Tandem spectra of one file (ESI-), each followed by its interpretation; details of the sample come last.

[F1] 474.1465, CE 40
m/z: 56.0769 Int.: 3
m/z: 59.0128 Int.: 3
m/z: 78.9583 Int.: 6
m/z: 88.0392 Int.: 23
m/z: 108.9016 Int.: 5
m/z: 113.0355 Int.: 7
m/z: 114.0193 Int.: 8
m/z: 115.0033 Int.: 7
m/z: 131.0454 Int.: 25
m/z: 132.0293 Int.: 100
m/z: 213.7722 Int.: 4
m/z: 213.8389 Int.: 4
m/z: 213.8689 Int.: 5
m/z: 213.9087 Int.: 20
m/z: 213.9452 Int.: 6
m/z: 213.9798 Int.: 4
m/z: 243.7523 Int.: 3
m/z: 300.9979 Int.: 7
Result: No annotation. Retention time: 78 s.

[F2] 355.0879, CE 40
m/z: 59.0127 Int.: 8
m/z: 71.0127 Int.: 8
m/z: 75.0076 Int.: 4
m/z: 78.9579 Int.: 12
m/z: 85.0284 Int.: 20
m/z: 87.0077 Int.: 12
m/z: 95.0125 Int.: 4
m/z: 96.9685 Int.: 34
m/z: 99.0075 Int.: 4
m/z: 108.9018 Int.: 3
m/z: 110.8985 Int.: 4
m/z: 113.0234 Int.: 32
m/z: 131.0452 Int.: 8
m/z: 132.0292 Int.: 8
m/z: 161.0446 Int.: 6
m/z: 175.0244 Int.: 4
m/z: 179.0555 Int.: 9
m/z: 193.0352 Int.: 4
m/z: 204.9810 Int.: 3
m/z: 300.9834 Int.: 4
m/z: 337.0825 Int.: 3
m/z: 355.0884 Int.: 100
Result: Neutral losses: C6H8O6 to 179.0555. Retention time: 78 s.

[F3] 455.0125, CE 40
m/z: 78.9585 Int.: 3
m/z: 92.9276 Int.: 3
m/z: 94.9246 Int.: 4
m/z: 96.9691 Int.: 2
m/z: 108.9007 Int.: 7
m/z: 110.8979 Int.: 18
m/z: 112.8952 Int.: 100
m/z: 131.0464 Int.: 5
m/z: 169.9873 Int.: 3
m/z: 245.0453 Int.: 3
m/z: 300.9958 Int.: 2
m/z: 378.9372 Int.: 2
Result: Likely inorganic or metal-containing ion. Estimated probability 0.80. Retention time: 77 s.

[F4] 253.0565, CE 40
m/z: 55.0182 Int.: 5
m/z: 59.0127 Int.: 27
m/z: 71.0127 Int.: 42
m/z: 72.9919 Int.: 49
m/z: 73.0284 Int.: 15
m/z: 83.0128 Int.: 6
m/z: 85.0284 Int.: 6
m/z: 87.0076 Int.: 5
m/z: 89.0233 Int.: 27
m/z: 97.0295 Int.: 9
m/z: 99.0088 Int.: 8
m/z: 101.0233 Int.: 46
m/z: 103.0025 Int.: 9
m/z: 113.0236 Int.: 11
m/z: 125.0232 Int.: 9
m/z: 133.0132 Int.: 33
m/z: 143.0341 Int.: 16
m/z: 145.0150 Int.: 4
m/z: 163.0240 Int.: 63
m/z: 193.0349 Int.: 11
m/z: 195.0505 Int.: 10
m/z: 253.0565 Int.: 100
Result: Neutral losses: C2H4O2 to 193.0349, C6H12O6 to 72.9919. Retention time: 78 s.

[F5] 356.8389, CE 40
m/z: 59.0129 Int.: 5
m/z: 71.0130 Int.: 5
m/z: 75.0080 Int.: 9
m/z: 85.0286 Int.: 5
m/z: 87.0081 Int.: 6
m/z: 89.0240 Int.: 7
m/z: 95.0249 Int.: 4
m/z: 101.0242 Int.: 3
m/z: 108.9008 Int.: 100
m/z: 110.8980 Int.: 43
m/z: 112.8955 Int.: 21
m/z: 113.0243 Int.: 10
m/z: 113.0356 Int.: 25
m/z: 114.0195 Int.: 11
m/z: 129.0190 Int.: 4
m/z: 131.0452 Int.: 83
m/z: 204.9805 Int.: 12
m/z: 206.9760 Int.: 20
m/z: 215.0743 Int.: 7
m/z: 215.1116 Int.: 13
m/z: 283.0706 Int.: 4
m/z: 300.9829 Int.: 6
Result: Unknown. Retention time: 77 s.

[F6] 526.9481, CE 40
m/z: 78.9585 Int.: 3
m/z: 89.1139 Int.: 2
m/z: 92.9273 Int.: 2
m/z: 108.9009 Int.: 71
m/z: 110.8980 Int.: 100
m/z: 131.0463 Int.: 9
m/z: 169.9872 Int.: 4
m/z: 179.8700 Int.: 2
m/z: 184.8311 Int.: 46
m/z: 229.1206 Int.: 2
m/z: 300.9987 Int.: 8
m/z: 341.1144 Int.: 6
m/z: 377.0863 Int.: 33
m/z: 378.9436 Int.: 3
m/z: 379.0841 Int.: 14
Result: Likely inorganic or metal-containing ion. Estimated probability 0.80. Retention time: 77 s.

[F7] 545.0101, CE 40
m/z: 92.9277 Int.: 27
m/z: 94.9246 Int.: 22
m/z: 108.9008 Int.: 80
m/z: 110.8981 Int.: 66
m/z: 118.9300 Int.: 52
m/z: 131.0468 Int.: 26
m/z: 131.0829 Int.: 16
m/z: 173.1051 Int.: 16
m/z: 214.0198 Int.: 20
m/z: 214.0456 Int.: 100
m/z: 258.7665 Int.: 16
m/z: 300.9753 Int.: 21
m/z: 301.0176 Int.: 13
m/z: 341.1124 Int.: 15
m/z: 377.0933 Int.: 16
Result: Likely inorganic or metal-containing ion. A better scan would help confirm this. Estimated probability 0.78. Retention time: 76 s.

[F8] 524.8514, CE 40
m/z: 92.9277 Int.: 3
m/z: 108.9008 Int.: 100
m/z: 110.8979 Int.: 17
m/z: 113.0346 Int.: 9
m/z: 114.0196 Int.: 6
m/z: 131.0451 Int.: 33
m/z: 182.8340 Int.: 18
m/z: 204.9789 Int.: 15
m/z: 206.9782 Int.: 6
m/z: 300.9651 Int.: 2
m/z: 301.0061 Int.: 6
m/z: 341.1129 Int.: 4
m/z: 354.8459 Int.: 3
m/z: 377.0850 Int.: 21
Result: Likely inorganic or metal-containing ion. Estimated probability 0.80. The spectrum may be mixed. Retention time: 76 s.

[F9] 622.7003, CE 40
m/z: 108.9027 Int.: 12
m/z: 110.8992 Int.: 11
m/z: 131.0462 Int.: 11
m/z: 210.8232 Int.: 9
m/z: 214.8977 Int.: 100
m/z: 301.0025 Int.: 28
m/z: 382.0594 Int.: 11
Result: Likely inorganic or metal-containing ion. Estimated probability 0.65. The spectrum may be mixed. Retention time: 76 s.

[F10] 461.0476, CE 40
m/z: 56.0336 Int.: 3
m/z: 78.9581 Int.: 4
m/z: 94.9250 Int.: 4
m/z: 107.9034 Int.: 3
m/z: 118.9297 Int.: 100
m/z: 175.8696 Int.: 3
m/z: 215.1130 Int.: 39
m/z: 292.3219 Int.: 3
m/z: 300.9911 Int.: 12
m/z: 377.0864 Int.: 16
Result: Likely inorganic or metal-containing ion. A better scan would help confirm this. Estimated probability 0.78. Retention time: 77 s.

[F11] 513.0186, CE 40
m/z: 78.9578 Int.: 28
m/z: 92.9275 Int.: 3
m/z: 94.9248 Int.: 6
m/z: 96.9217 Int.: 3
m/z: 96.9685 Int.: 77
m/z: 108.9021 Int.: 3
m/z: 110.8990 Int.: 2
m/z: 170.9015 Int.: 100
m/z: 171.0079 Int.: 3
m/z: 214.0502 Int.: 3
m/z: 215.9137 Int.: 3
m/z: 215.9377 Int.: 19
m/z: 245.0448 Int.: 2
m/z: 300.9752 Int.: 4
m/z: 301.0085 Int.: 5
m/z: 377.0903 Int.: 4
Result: Likely inorganic or metal-containing ion. Estimated probability 0.80. Retention time: 78 s.

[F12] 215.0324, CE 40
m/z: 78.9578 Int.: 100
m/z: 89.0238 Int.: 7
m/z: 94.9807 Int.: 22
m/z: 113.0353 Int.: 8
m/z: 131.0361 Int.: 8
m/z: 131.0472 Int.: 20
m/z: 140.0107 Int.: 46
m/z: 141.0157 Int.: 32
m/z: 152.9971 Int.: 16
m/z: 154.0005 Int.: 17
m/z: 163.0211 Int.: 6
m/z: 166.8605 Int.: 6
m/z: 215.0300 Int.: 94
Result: Ion formula probably C5H12O7P-. Retention time: 77 s.

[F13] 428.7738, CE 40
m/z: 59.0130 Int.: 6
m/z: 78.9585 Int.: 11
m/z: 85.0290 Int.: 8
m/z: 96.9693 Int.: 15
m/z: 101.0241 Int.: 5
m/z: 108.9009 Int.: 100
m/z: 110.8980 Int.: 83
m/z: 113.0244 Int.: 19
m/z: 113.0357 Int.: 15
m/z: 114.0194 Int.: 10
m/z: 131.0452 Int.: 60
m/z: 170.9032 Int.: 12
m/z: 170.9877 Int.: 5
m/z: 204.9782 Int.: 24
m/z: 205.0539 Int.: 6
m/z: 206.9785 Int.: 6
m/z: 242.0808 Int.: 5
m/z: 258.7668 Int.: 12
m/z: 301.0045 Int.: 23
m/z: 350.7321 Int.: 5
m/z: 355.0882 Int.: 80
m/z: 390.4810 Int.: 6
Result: Unknown. Retention time: 78 s.

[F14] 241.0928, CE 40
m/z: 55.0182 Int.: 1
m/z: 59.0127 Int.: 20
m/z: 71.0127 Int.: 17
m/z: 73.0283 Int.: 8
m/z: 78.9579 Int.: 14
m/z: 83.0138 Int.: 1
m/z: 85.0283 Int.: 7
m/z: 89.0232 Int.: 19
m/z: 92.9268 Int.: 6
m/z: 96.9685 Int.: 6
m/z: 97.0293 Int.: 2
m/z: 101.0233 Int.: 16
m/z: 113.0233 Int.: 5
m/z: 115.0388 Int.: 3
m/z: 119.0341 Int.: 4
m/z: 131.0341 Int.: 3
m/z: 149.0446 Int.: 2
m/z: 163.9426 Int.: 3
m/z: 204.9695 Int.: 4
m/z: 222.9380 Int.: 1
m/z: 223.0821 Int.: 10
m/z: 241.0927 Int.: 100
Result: No confident match or formula. Retention time: 77 s.

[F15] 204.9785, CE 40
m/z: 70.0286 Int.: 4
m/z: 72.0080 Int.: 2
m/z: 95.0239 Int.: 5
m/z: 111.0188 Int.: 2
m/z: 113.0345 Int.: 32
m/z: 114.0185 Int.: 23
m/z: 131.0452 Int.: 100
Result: Unassigned. Retention time: 77 s.

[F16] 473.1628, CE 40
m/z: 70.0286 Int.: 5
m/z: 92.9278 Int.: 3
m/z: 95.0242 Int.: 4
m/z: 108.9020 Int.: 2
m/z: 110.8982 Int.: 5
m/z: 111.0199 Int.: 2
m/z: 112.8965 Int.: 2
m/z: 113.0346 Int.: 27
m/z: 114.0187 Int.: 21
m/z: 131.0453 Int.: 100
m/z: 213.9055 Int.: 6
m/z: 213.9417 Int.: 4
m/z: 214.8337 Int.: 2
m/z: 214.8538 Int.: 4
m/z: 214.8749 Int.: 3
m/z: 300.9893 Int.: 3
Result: Not annotated. Retention time: 77 s.

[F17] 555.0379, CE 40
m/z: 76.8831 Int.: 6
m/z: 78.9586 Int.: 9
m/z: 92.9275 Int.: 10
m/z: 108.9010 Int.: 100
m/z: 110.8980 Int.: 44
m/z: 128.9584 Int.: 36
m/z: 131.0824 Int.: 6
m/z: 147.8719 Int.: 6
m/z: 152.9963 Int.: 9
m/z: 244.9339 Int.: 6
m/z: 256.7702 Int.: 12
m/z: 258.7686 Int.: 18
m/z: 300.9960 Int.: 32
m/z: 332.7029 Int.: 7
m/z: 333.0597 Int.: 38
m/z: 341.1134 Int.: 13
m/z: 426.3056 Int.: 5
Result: Likely inorganic or metal-containing ion. Estimated probability 0.80. Retention time: 76 s.

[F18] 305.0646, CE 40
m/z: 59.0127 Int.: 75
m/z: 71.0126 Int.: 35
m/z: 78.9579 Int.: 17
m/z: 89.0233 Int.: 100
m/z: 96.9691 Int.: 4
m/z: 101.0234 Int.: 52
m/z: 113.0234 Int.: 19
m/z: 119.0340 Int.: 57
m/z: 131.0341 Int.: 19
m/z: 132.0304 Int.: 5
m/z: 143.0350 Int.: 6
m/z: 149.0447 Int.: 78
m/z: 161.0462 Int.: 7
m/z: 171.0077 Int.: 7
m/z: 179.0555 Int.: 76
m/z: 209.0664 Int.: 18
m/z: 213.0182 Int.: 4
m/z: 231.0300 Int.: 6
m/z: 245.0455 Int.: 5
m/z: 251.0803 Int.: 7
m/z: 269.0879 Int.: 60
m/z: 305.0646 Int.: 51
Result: Tentative formulas, best first: C8H18O10P- (score 0.54, explains 57%); C9H18ClO9- (score 0.31, explains 53%). The first would be C8H19O10P as [M-H]-. Under C8H18O10P-: assigned ions: 179.0555 C6H11O6-, 149.0447 C5H9O5-, 143.0350 C6H7O4-, 131.0341 C5H7O4-, 119.0340 C4H7O4-, 113.0234 C5H5O3-, 101.0234 C4H5O3-, 96.9691 H2O4P-, 89.0233 C3H5O3-, 78.9579 O3P-, 71.0126 C3H3O2-, 59.0127 C2H3O2-. Retention time: 78 s.

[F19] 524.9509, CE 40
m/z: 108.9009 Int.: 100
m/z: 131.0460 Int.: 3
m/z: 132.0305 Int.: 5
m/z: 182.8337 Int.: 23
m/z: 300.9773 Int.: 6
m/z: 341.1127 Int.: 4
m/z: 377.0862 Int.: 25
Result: Likely inorganic or metal-containing ion. Estimated probability 0.80. Retention time: 78 s.

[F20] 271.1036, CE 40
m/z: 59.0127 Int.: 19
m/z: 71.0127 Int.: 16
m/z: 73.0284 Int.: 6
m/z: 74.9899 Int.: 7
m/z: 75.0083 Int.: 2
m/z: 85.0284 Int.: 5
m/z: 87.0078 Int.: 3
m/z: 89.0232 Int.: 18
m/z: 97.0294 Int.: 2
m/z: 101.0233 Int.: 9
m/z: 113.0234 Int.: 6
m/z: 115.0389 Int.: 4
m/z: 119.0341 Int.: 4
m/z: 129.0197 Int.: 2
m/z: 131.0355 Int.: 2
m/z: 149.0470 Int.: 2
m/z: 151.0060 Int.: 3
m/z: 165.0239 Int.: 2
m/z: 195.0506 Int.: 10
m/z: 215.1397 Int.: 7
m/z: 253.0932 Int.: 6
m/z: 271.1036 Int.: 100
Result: No confident match or formula. Retention time: 78 s.

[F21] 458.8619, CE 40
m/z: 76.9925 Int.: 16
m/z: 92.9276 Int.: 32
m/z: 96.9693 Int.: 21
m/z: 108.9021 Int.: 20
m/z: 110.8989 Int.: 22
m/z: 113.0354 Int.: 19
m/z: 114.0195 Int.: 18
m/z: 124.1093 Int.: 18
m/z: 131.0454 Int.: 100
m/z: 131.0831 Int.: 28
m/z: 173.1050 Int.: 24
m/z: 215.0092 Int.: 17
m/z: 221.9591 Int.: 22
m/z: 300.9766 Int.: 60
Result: Not annotated. Retention time: 76 s.

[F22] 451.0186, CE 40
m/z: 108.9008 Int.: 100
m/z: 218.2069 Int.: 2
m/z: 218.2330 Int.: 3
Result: Likely inorganic or metal-containing ion. A better scan would help confirm this. Estimated probability 0.78. Retention time: 77 s.

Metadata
Source: Triticum aestivum
Mass spectrometer: Thermo Q Exactive HF-X Orbitrap
Run details: extract: 80% methanol; method: negative polarity, C18; material: grain; strain: Zhengmai 7698; cultivar: ZM7698; chromatography: Reversed phase; Thermo Hypersil GOLD C18 (100 x 2.1mm, 1.9um)
Title: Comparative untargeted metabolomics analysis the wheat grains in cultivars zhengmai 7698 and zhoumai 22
